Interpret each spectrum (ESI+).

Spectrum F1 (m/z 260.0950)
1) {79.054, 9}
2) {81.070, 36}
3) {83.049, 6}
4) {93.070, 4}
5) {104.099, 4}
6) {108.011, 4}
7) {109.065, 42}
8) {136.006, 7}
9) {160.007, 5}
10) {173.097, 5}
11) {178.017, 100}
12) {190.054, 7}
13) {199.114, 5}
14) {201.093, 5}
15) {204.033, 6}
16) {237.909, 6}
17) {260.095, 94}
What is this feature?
Tentative formulas, best first: C11H18NO4S+, score 0.57. Top candidate: [M+H]+ of C11H17NO4S. Assuming C11H18NO4S+: assigned ions: 204.033 C7H10NO4S+, 190.054 C7H12NO3S+, 178.017 C5H8NO4S+, 160.007 C5H6NO3S+, 136.006 C3H6NO3S+, 109.065 C7H9O+, 108.011 C2H6NO2S+, 93.070 C7H9+, 83.049 C5H7O+, 81.070 C6H9+, 79.054 C6H7+. tR 3.2 min.

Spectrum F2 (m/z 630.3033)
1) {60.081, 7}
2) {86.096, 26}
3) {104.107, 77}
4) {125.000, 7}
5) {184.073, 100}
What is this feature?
Small ions: 104.107 C5H14NO+, 86.096 C5H12N+, 60.081 C3H10N+. tR 3.3 min.

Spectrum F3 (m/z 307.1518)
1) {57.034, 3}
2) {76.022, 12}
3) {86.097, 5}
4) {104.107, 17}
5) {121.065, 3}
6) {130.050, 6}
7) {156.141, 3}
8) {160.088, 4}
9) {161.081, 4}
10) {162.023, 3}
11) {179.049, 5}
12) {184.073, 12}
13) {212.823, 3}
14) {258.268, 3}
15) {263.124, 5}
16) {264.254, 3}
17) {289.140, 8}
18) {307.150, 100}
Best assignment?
Small ions: 130.050 C5H8NO3+, 121.065 C8H9O+, 104.107 C5H14NO+, 86.097 C5H12N+, 57.034 C3H5O+. tR 3.2 min.

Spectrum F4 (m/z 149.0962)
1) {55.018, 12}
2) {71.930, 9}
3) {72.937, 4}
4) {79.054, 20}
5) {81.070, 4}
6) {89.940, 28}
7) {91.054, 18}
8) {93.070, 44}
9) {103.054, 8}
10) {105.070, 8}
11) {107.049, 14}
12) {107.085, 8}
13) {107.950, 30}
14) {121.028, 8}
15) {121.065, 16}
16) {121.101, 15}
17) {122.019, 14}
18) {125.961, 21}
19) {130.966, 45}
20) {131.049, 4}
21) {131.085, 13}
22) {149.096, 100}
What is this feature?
Ion formula C10H13O+; adduct and structure open. Estimated probability 0.96. tR 3.2 min.
Annotated peaks: 55.018 C3H3O+ loss of C7H10; 79.054 C6H7+ loss of C4H6O; 81.070 C6H9+ loss of C4H4O; 91.054 C7H7+ loss of C3H6O; 93.070 C7H9+ loss of C3H4O; 103.054 C8H7+ loss of C2H6O; 105.070 C8H9+ loss of C2H4O; 107.049 C7H7O+ loss of C3H6; 107.085 C8H11+ loss of C2H2O; 121.065 C8H9O+ loss of C2H4; 121.101 C9H13+ loss of CO; 131.085 C10H11+ loss of H2O; 149.096 C10H13O+ (precursor)

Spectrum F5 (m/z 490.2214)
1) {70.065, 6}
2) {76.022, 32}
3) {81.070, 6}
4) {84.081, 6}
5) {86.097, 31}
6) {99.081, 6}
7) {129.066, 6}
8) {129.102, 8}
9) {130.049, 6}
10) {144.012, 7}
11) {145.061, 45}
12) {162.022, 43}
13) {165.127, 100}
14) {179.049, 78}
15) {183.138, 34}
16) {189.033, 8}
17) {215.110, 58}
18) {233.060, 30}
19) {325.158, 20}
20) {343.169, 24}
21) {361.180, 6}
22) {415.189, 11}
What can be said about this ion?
C21H36N3O8S+; most likely C21H35N3O8S as [M+H]+. No structure assigned. Estimated probability 0.79. tR 3.3 min.
Annotated peaks: 70.065 C4H8N+; 76.022 C2H6NS+; 81.070 C6H9+; 84.081 C5H10N+; 86.097 C5H12N+; 99.081 C6H11O+; 129.066 C5H9N2O2+; 129.102 C6H13N2O+; 130.049 C5H8NO3+; 144.012 C5H6NO2S+; 145.061 C5H9N2O3+; 162.022 C5H8NO3S+; 165.127 C11H17O+; 183.138 C11H19O2+; 215.110 C11H19O2S+; 325.158 C16H25N2O3S+ loss of C5H11NO5; 343.169 C16H27N2O4S+ loss of C5H9NO4; 361.180 C16H29N2O5S+ loss of C5H7NO3; 415.189 C19H31N2O6S+ loss of C2H5NO2

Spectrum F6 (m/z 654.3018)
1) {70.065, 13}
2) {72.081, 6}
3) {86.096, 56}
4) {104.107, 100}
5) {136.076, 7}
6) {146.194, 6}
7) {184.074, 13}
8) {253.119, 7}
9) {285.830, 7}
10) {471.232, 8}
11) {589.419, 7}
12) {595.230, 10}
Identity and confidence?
Neutral losses: C3H9N to 595.230. Small ions: 104.107 C5H14NO+, 86.096 C5H12N+, 72.081 C4H10N+, 70.065 C4H8N+. Tentative formulas, best first: C34H44N3O10+, score 0.10. tR 3.3 min.

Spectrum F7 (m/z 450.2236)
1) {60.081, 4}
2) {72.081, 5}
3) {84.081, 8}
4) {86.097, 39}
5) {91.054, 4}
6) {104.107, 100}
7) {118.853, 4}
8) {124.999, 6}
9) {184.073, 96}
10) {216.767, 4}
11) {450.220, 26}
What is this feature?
Best ion formula, uncertain: C20H37NO8P+. This scan alone may not settle the call. Estimated probability 0.57. tR 3.1 min.
Annotated peaks: 72.081 C4H10N+; 84.081 C5H10N+; 86.097 C5H12N+; 91.054 C7H7+; 104.107 C5H14NO+; 124.999 C2H6O4P+; 184.073 C5H15NO4P+; 450.220 C20H37NO8P+ (precursor)

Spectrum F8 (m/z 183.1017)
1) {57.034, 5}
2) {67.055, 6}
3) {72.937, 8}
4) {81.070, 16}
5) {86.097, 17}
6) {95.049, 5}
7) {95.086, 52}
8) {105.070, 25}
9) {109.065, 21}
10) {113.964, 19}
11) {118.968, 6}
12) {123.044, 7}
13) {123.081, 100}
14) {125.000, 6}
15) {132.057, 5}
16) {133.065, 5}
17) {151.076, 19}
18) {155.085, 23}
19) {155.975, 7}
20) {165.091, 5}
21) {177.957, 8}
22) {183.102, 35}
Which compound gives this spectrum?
Neutral losses: CH4O to 151.076, C2H4O2 to 123.081. Small ions: 123.081 C8H11O+, 123.044 C7H7O2+, 109.065 C7H9O+, 105.070 C8H9+, 95.086 C7H11+, 95.049 C6H7O+, 81.070 C6H9+, 67.055 C5H7+, 57.034 C3H5O+. tR 3.1 min.

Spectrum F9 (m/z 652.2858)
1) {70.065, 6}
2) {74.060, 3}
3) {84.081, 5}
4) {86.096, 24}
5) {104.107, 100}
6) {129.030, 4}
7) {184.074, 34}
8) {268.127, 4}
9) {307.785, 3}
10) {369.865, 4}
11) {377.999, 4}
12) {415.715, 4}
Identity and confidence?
Small ions: 104.107 C5H14NO+, 86.096 C5H12N+, 84.081 C5H10N+, 70.065 C4H8N+. Tentative formulas, best first: C34H42N3O10+, score 0.09. tR 3.4 min.

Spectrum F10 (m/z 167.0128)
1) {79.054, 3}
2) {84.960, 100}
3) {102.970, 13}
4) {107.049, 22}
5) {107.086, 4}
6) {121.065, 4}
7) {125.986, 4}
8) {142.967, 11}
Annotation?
Likely inorganic or metal-containing ion. Estimated probability 0.80. tR 3.4 min.

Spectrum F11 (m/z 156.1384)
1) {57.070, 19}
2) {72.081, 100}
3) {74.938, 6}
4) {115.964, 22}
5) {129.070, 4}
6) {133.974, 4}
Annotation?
C9H18NO+; most likely C9H17NO as [M+H]+. No structure assigned. Estimated probability 0.85. tR 3.4 min.
Annotated peaks: 57.070 C4H9+ loss of C5H9NO; 72.081 C4H10N+ loss of C5H8O

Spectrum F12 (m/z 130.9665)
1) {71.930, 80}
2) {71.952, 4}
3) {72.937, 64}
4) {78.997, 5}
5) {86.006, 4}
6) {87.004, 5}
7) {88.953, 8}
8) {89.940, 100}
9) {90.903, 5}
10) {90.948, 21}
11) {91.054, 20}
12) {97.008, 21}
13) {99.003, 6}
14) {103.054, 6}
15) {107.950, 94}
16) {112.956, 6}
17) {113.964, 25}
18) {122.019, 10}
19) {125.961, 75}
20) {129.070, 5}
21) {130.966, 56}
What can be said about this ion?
Likely iron adduct ion: FeC2H5NO2+. Estimated probability 0.97. tR 3.2 min.

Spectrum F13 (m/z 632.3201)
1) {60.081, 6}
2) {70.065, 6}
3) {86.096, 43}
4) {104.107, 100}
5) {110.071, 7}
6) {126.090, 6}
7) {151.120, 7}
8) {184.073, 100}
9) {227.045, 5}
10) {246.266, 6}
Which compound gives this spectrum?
Small ions: 110.071 C5H8N3+, 104.107 C5H14NO+, 86.096 C5H12N+, 70.065 C4H8N+, 60.081 C3H10N+. tR 3.2 min.

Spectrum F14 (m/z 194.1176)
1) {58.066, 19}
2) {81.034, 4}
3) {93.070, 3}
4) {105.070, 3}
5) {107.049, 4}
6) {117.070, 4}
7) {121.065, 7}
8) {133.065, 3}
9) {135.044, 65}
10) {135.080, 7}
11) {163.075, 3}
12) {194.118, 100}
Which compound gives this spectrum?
[M]+ of C11H16NO2; best candidate, uncertain: (4-carboxyphenyl)methyl-trimethylazanium, C[N+](C)(C)Cc1ccc(C(=O)O)cc1. Estimated probability 0.54. tR 3.3 min.
Annotated peaks: 58.066 C3H8N+ loss of C8H8O2; 81.034 C5H5O+ loss of C6H11NO; 93.070 C7H9+ loss of C4H7NO2; 105.070 C8H9+ loss of C3H7NO2; 107.049 C7H7O+ loss of C4H9NO; 117.070 C9H9+ loss of C2H7NO2; 121.065 C8H9O+ loss of C3H7NO; 133.065 C9H9O+ loss of C2H7NO; 135.044 C8H7O2+ loss of C3H9N; 135.080 C9H11O+ loss of C2H5NO; 163.075 C10H11O2+ loss of CH5N; 194.118 C11H16NO2+ (precursor)
Structure candidates for C11H16NO2 [M]+, most likely first: (4-carboxyphenyl)methyl-trimethylazanium, C[N+](C)(C)Cc1ccc(C(=O)O)cc1, p=54%; (3-carboxyphenyl)methyl-trimethylazanium, C[N+](C)(C)Cc1cccc(C(=O)O)c1, p=6%; something else, p=40%

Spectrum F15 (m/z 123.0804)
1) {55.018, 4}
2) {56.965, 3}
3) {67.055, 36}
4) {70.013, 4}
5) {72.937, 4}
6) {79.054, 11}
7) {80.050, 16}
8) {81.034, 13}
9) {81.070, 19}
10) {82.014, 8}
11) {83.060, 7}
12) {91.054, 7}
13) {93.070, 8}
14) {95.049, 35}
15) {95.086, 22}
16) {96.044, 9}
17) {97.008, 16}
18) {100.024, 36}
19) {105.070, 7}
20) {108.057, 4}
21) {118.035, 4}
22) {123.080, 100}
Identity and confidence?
C8H11O+; most likely C8H10O as [M+H]+. No structure assigned. Estimated probability 0.77. tR 3.3 min.
Annotated peaks: 55.018 C3H3O+ loss of C5H8; 67.055 C5H7+ loss of C3H4O; 79.054 C6H7+ loss of C2H4O; 81.034 C5H5O+ loss of C3H6; 81.070 C6H9+ loss of C2H2O; 91.054 C7H7+ loss of CH4O; 93.070 C7H9+ loss of CH2O; 95.049 C6H7O+ loss of C2H4; 95.086 C7H11+ loss of CO; 105.070 C8H9+ loss of H2O; 108.057 C7H8O+•; 123.080 C8H11O+ (precursor)
Structure candidates for C8H10O [M+H]+, most likely first: 4-Ethylphenol, CCc1ccc(O)cc1, p=6%; 1-Phenylethanol, CC(O)c1ccccc1, p=4%; 2-Ethylphenol, CCc1ccccc1O, p=4%; 2-Methylbenzyl alcohol, Cc1ccccc1CO, p=3%; something else, p=83%

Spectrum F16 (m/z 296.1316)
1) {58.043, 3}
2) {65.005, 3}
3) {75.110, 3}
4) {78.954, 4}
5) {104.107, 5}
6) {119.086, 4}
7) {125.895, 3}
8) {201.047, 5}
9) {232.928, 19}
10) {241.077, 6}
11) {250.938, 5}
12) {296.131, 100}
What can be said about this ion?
Small ions: 119.086 C9H11+, 104.107 C5H14NO+. tR 3.4 min.

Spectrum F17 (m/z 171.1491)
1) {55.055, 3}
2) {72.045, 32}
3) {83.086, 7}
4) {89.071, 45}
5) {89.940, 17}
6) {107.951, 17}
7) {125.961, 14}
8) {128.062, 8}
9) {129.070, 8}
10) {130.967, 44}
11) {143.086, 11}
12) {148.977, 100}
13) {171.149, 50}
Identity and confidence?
Best ion formula, uncertain: C9H19N2O+. Much of the strong signal is not assigned to this ion. tR 3.3 min.

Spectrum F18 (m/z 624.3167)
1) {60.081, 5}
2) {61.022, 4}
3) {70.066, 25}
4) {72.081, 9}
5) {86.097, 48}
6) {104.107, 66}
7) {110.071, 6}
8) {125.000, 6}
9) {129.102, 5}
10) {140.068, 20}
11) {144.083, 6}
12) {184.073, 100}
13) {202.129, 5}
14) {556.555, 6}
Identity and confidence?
Best ion formula, uncertain: C28H51NO12P+. Estimated probability 0.67. tR 3.4 min.
Annotated peaks: 60.081 C3H10N+; 70.066 C4H8N+; 72.081 C4H10N+; 86.097 C5H12N+; 104.107 C5H14NO+; 125.000 C2H6O4P+; 184.073 C5H15NO4P+

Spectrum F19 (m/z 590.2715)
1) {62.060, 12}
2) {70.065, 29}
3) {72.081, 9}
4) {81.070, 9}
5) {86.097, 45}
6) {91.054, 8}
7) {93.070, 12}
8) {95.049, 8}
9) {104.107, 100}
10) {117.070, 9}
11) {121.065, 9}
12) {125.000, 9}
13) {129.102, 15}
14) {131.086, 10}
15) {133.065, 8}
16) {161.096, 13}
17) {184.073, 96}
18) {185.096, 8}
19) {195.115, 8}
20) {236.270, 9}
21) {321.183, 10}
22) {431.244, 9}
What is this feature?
Small ions: 131.086 C10H11+, 121.065 C8H9O+, 117.070 C9H9+, 104.107 C5H14NO+, 93.070 C7H9+, 91.054 C7H7+, 86.097 C5H12N+, 81.070 C6H9+, 72.081 C4H10N+, 70.065 C4H8N+, 62.060 C2H8NO+. tR 3.4 min.

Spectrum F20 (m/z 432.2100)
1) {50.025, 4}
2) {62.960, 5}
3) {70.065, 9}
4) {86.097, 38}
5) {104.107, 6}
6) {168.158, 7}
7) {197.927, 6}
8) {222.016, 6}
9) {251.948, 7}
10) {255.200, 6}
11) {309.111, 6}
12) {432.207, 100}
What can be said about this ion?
Small ions: 104.107 C5H14NO+, 86.097 C5H12N+, 70.065 C4H8N+. tR 3.4 min.

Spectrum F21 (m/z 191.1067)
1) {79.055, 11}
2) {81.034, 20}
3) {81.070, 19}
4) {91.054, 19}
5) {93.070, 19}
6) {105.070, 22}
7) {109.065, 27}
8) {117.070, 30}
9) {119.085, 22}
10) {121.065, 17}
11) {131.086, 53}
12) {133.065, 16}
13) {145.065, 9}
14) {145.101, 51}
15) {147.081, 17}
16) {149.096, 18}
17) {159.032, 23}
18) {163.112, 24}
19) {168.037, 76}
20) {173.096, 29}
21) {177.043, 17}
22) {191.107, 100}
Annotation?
Ion formula C12H15O2+; adduct and structure open. Estimated probability 1.00. tR 3.2 min.
Annotated peaks: 79.055 C6H7+ loss of C6H8O2; 81.034 C5H5O+ loss of C7H10O; 81.070 C6H9+ loss of C6H6O2; 91.054 C7H7+ loss of C5H8O2; 93.070 C7H9+ loss of C5H6O2; 105.070 C8H9+ loss of C4H6O2; 109.065 C7H9O+ loss of C5H6O; 117.070 C9H9+ loss of C3H6O2; 119.085 C9H11+ loss of C3H4O2; 121.065 C8H9O+ loss of C4H6O; 131.086 C10H11+ loss of C2H4O2; 133.065 C9H9O+ loss of C3H6O; 145.065 C10H9O+ loss of C2H6O; 145.101 C11H13+ loss of CH2O2; 147.081 C10H11O+ loss of C2H4O; 149.096 C10H13O+ loss of C2H2O; 163.112 C11H15O+ loss of CO; 173.096 C12H13O+ loss of H2O; 191.107 C12H15O2+ (precursor)

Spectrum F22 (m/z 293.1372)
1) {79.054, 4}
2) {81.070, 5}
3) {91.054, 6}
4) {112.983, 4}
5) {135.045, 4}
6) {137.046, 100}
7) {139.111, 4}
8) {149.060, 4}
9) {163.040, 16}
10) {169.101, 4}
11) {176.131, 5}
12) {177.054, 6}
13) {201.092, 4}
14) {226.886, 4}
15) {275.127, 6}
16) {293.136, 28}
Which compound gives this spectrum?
Small ions: 137.046 C5H5N4O+, 91.054 C7H7+. Tentative formulas, best first: C15H18N4NaO+, score 0.08. tR 3.3 min.

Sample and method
Organism: Mus musculus
Acquired on: Q Exactive
Preparation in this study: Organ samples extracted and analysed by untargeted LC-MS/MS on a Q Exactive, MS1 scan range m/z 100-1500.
Sex: female
Material: heart
Project: ABX 3D Mouse Plates 22-28
